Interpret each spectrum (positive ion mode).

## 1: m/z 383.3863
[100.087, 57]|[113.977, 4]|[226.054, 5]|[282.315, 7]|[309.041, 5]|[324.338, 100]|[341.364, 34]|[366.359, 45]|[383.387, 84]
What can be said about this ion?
Mass differences fit NH3 to 366.359. No formula scored well. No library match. RT 282 s.

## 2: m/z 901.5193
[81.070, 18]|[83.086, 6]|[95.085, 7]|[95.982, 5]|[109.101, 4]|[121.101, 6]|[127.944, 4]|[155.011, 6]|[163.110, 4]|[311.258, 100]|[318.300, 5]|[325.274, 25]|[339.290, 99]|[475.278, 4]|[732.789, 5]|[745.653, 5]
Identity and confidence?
Likely formula C43H82O15P2 ([M+H]+, ion C43H83O15P2+). Likely class: Glycerophospholipids. Estimated probability 0.82. RT 287 s.
Chance of each structure for C43H82O15P2 [M+H]+: CCCCCCC=CCCCCCCCC(=O)OCC(O)COP(=O)(O)OCC(O)COP(=O)(O)OCC(O)COC(=O)CCCCCCCC=CCCCCCCCC, p=0.22; something else, p=0.78
Assigned peaks: 81.070 C6H9+; 83.086 C6H11+; 95.085 C7H11+; 121.101 C9H13+; 155.011 C3H8O5P+; 311.258 C19H35O3+; 325.274 C20H37O3+; 339.290 C21H39O3+

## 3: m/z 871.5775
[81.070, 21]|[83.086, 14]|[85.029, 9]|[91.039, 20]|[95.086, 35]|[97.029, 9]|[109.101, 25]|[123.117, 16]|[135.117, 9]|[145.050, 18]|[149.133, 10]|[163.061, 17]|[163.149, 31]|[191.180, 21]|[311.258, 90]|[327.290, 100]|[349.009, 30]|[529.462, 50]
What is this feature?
Small ions: 163.149 C12H19+, 149.133 C11H17+, 135.117 C10H15+, 123.117 C9H15+, 109.101 C8H13+, 95.086 C7H11+, 91.039 C3H7O3+, 85.029 C4H5O2+, 83.086 C6H11+, 81.070 C6H9+. No formula scored well. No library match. RT 299 s.

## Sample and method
MS platform: Q-Exactive
Study design: Non-targeted MS/MS profiling of extracts from Amycolatopsis cell cultures, with blank runs included.
Run type: blank
Method: Q-Exactive LC-MS/MS
Project: Amycolatopsis Extracts
Keywords: Amycolatopsis, LC-MS/MS, extracts
Repository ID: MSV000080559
